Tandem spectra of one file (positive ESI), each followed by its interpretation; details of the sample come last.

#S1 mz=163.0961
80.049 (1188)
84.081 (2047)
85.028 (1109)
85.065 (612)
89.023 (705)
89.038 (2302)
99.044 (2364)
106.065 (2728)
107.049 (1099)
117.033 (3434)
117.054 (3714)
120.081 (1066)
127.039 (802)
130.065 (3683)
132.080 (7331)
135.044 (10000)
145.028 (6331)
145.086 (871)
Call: Losses from the precursor: C2H6O to 117.054. Fragments with one fitting formula: 145.086 C7H13O3+, 120.081 C8H10N+, 117.054 C5H9O3+, 106.065 C7H8N+, 89.023 C3H5O3+, 85.065 C5H9O+, 84.081 C5H10N+, 80.049 C5H6N+. Possible markers: 84.081 (lysine or pipecolate immonium). Retention 0.8 min.

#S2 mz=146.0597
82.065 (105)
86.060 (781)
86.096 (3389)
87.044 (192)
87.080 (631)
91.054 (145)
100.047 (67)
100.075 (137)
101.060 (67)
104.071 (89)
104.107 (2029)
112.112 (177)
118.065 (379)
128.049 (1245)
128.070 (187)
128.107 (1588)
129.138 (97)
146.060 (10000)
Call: Composition C9H8NO+; not identified further. Retention 0.5 min.

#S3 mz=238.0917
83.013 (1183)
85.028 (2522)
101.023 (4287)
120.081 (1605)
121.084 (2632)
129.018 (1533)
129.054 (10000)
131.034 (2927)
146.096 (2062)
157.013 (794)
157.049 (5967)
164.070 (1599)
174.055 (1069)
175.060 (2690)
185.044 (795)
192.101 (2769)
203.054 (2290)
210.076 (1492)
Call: Best ion formula, uncertain: C8H16NO7+. Estimated probability 0.61. Retention 0.6 min.
Peaks: 203.054 C8H11O6+; 185.044 C8H9O5+; 175.060 C7H11O5+; 157.049 C7H9O4+; 157.013 C6H5O5+; 131.034 C5H7O4+; 129.054 C6H9O3+; 129.018 C5H5O4+; 101.023 C4H5O3+; 85.028 C4H5O2+; 83.013 C4H3O2+

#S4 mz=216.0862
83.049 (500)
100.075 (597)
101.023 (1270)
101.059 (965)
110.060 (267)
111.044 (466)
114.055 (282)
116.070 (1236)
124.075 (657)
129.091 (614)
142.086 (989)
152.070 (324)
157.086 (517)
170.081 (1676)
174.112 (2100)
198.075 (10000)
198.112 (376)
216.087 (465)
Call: Likely Succinyl-L-proline, O=C(O)CCC(=O)N1CCCC1C(=O)O (C9H13NO5, [M+H]+). Likely class: Carboxylic acids and derivatives. Estimated probability 0.71. Retention 0.7 min.
Candidates for C9H13NO5 [M+H]+, with the chance of each: Succinyl-L-proline, O=C(O)CCC(=O)N1CCCC1C(=O)O 71%; 4-oxo-4-[(2S)-pyrrolidine-2-carbonyl]oxybutanoic acid, O=C(O)CCC(=O)OC(=O)C1CCCN1 3%; other 26%
Peaks: 216.087 C9H14NO5+ (precursor); 198.075 C9H12NO4+; 170.081 C8H12NO3+; 157.086 C8H13O3+; 142.086 C7H12NO2+; 129.091 C7H13O2+; 124.075 C7H10NO+; 116.070 C5H10NO2+ (piece *N1CCCC1C(=O)O); 111.044 C6H7O2+; 101.059 C5H9O2+; 101.023 C4H5O3+ (piece *C(=O)CCC(=O)O); 100.075 C5H10NO+; 83.049 C5H7O+

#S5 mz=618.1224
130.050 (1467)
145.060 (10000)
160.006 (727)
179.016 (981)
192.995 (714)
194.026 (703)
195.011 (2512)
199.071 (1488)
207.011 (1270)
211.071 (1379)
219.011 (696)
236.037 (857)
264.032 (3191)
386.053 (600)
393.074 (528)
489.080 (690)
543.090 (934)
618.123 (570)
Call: Candidate ion formulas, none certain: C23H28N3O15S+, score 0.64. Top candidate: [M+H]+ of C23H27N3O15S. If C23H28N3O15S+: assigned ions: 543.090 C21H23N2O13S+, 489.080 C18H21N2O12S+, 393.074 C17H17N2O7S+, 386.053 C15H16NO9S+, 264.032 C12H10NO4S+, 236.037 C11H10NO3S+, 219.011 C11H7O3S+, 211.071 C9H11N2O4+, 207.011 C10H7O3S+, 199.071 C8H11N2O4+, 195.011 C9H7O3S+, 194.026 C9H8NO2S+, 192.995 C9H5O3S+, 179.016 C9H7O2S+, 160.006 C5H6NO3S+, 145.060 C5H9N2O3+, 130.050 C5H8NO3+. Retention 0.6 min.

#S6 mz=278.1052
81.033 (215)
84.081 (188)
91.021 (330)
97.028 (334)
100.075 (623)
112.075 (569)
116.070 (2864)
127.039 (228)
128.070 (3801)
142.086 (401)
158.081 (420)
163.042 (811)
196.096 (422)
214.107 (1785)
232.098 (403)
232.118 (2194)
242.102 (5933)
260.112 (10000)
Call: Fragments with one fitting formula: 128.070 C6H10NO2+, 116.070 C5H10NO2+, 112.075 C6H10NO+, 100.075 C5H10NO+. Retention 0.4 min.

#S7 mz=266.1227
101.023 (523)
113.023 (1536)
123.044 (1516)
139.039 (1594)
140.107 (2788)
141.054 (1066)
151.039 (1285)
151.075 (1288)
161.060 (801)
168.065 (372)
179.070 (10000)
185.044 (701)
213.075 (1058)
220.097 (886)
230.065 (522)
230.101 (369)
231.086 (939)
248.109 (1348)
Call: Best ion formula, uncertain: C10H20NO7+. Estimated probability 0.81. Retention 0.8 min.
Peaks: 231.086 C10H15O6+; 213.075 C10H13O5+; 185.044 C8H9O5+; 151.075 C9H11O2+; 151.039 C8H7O3+; 141.054 C7H9O3+; 140.107 C8H14NO+; 139.039 C7H7O3+; 123.044 C7H7O2+; 113.023 C5H5O3+; 101.023 C4H5O3+

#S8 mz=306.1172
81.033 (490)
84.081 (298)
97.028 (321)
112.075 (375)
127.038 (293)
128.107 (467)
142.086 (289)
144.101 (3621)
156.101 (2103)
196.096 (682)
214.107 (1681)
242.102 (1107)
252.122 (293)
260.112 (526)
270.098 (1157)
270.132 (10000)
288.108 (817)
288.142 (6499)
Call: Best ion formula, uncertain: C12H20NO8+. Much of the strong signal is not assigned to this ion. Retention 0.4 min.

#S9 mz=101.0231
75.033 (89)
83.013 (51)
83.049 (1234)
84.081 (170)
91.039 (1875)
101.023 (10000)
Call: Best ion formula, uncertain: C4H5O3+. May be an in-source fragment. Retention 0.4 min.

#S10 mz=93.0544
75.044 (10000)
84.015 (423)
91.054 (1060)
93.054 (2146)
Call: [M+H]+ of C3H8O3; best candidate, uncertain: Glycerol, OCC(O)CO. Likely class: Organooxygen compounds. Estimated probability 0.70. Retention 1.1 min.
Candidates for C3H8O3 [M+H]+, with the chance of each: Glycerol, OCC(O)CO 70%; other 30%
Peaks: 93.054 C3H9O3+ (precursor); 75.044 C3H7O2+

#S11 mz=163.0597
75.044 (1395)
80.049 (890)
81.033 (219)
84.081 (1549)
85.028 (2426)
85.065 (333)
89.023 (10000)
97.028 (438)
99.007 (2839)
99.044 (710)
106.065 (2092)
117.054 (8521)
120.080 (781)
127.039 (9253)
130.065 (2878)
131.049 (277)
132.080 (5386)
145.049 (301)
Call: Losses from the precursor: 2 H2O to 127.039, CH2O2 to 117.054. Fragments with one fitting formula: 117.054 C5H9O3+, 99.044 C5H7O2+, 89.023 C3H5O3+, 85.028 C4H5O2+, 84.081 C5H10N+, 80.049 C5H6N+, 75.044 C3H7O2+. Possible markers: 84.081 (lysine or pipecolate immonium). Retention 0.6 min.

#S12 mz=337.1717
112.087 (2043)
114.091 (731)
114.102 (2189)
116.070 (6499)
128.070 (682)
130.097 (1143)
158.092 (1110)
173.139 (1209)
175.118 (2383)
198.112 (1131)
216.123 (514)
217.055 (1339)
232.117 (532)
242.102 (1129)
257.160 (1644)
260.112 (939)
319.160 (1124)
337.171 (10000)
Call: Losses from the precursor: C6H10O5 to 175.118. Fragments with one fitting formula: 173.139 C7H17N4O+, 158.092 C6H12N3O2+, 130.097 C5H12N3O+, 128.070 C6H10NO2+, 116.070 C5H10NO2+, 114.102 C5H12N3+, 114.091 C6H12NO+, 112.087 C5H10N3+. Candidate ion formulas, none certain: C12H25N4O7+, score 0.49. Retention 0.3 min.

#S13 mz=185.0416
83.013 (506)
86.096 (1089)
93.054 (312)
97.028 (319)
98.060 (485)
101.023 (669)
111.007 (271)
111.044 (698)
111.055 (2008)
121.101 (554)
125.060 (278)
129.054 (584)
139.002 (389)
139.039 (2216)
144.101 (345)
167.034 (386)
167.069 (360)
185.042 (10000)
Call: Fragments with one fitting formula: 129.054 C6H9O3+, 111.055 C5H7N2O+, 111.007 C5H3O3+, 101.023 C4H5O3+, 93.054 C3H9O3+. Retention 0.6 min.

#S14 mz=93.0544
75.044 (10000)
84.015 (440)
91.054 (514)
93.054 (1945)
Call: [M+H]+ of C3H8O3; best candidate, uncertain: Glycerol, OCC(O)CO. Likely class: Organooxygen compounds. Estimated probability 0.70. Retention 0.7 min.
Candidates for C3H8O3 [M+H]+, with the chance of each: Glycerol, OCC(O)CO 70%; other 30%
Peaks: 93.054 C3H9O3+ (precursor); 75.044 C3H7O2+

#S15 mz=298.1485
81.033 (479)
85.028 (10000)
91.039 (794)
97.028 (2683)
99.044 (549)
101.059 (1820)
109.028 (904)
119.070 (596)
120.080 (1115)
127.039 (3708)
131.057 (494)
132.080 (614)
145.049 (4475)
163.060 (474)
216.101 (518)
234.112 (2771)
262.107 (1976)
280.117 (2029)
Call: Fragments with one fitting formula: 132.080 C9H10N+, 127.039 C6H7O3+, 120.080 C8H10N+, 119.070 C5H11O3+, 109.028 C6H5O2+, 101.059 C5H9O2+, 99.044 C5H7O2+, 97.028 C5H5O2+, 91.039 C3H7O3+, 85.028 C4H5O2+. Retention 0.6 min.

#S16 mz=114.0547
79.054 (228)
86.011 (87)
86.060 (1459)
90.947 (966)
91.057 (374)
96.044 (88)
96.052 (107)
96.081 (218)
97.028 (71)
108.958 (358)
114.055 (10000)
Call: Ion C5H8NO2+, likely [M+H]+ of C5H7NO2; structure open. Retention 1.0 min.

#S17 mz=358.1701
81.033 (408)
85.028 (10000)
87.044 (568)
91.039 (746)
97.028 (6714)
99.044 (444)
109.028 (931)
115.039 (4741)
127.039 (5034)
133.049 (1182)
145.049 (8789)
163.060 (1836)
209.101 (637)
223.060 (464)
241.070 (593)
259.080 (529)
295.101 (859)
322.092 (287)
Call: Tentatively Gaultherioside, CCOC1OC(COC2OCC(O)C(O)C2O)C(O)C(O)C1O or a related isomer (C13H24O10, [M+NH4]+). Likely class: Organooxygen compounds. Estimated probability 0.55. Retention 0.5 min.
Candidates for C13H24O10 [M+NH4]+, with the chance of each: Gaultherioside, CCOC1OC(COC2OCC(O)C(O)C2O)C(O)C(O)C1O 55%; CCOC1OCC(O)C(O)C1OC1OC(CO)C(O)C(O)C1O 4%; other 41%
Peaks: 295.101 C11H19O9+; 259.080 C11H15O7+; 241.070 C11H13O6+; 209.101 C8H17O6+; 163.060 C6H11O5+; 145.049 C6H9O4+; 133.049 C5H9O4+; 127.039 C6H7O3+; 115.039 C5H7O3+; 109.028 C6H5O2+; 99.044 C5H7O2+; 97.028 C5H5O2+; 91.039 C3H7O3+; 87.044 C4H7O2+; 85.028 C4H5O2+; 81.033 C5H5O+

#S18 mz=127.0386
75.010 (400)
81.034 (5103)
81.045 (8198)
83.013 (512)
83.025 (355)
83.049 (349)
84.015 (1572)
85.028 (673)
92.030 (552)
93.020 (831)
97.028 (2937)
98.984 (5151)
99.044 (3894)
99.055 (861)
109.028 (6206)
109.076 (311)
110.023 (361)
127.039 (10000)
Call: Composition C6H7O3+; not identified further. Estimated probability 1.00. Retention 0.5 min.
Peaks: 127.039 C6H7O3+ (precursor); 109.028 C6H5O2+; 99.044 C5H7O2+; 97.028 C5H5O2+; 85.028 C4H5O2+; 83.049 C5H7O+; 83.013 C4H3O2+; 81.034 C5H5O+

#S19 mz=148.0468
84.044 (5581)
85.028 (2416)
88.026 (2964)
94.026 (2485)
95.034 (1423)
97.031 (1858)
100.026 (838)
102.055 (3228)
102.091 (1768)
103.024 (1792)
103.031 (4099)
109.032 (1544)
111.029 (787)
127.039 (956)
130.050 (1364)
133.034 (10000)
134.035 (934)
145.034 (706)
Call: Losses from the precursor: C2H4O2 to 88.026. Fragments with one fitting formula: 102.055 C4H8NO2+, 84.044 C4H6NO+. Possible markers: 84.044 (glutamate or glutamine fragment). Retention 0.3 min.

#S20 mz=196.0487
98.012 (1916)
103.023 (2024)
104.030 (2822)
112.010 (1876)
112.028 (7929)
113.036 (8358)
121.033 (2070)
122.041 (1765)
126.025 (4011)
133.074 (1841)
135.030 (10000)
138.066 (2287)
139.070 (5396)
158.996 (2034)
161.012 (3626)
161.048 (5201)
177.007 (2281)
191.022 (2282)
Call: Losses from the precursor: H2O + NH3 to 161.012. Retention 1.2 min.

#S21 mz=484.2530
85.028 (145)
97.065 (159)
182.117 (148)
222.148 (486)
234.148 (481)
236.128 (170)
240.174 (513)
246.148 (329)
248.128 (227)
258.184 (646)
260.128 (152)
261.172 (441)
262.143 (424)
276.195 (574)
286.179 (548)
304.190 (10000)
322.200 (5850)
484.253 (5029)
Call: Ion C24H38NO9+, likely [M+H]+ of C24H37NO9; structure open. Estimated probability 0.80. Retention 0.6 min.
Peaks: 484.253 C24H38NO9+ (precursor); 322.200 C18H28NO4+; 304.190 C18H26NO3+; 286.179 C18H24NO2+; 276.195 C17H26NO2+; 262.143 C15H20NO3+; 258.184 C17H24NO+; 240.174 C17H22N+; 234.148 C14H20NO2+; 222.148 C13H20NO2+

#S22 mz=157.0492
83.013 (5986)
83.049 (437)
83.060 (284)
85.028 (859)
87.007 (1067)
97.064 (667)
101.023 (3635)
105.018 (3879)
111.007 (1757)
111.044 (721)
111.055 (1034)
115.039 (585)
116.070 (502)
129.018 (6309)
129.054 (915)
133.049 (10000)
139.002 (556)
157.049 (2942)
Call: Composition C7H9O4+; not identified further. Estimated probability 0.99. Retention 0.7 min.
Peaks: 157.049 C7H9O4+ (precursor); 129.054 C6H9O3+; 129.018 C5H5O4+; 115.039 C5H7O3+; 111.044 C6H7O2+; 111.007 C5H3O3+; 105.018 C3H5O4+; 101.023 C4H5O3+; 87.007 C3H3O3+; 85.028 C4H5O2+; 83.049 C5H7O+; 83.013 C4H3O2+

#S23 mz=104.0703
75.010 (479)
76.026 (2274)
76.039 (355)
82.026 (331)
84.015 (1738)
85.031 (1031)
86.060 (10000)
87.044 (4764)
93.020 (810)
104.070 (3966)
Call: [M+H]+ of C4H9NO2; best candidate, uncertain: gamma-Aminobutyric acid, NCCCC(=O)O. Estimated probability 0.61. Retention 0.6 min.
Candidates for C4H9NO2 [M+H]+, with the chance of each: gamma-Aminobutyric acid, NCCCC(=O)O 61%; HBA, CC(O)CC(N)=O 9%; 3-amino-2-hydroxybutanal, CC(N)C(O)C=O 6%; other 24%
Peaks: 104.070 C4H10NO2+ (precursor); 87.044 C4H7O2+; 86.060 C4H8NO+

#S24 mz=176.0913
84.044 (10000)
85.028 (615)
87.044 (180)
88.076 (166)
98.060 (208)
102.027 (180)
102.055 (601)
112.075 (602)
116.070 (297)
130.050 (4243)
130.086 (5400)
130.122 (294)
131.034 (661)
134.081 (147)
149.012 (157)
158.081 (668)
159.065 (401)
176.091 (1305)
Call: Likely Poly(gamma-ethyl L-glutamate), CCOC(=O)CCC(N)C(=O)O (C7H13NO4, [M+H]+). Estimated probability 0.76. Retention 0.4 min.
Candidates for C7H13NO4 [M+H]+, with the chance of each: Poly(gamma-ethyl L-glutamate), CCOC(=O)CCC(N)C(=O)O 76%; other 24%
Peaks: 176.091 C7H14NO4+ (precursor); 159.065 C7H11O4+; 158.081 C7H12NO3+; 131.034 C5H7O4+; 130.086 C6H12NO2+; 130.050 C5H8NO3+; 112.075 C6H10NO+; 102.055 C4H8NO2+ (piece *CCC(N)C(=O)O); 85.028 C4H5O2+; 84.044 C4H6NO+

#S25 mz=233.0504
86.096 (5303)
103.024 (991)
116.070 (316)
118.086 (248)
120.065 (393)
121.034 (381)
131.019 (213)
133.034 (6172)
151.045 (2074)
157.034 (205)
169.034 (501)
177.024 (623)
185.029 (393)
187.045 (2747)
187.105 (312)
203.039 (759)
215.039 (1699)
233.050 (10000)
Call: Losses from the precursor: H2O to 215.039, CH2O to 203.039, CH2O2 to 187.045. Retention 0.4 min.

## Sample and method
Mass spectrometer: Q Exactive
Extract: methanol-water (1:1)
Material: wine stain extract
Method: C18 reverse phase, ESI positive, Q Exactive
Run type: standard
Project: phase2 1000 teeth
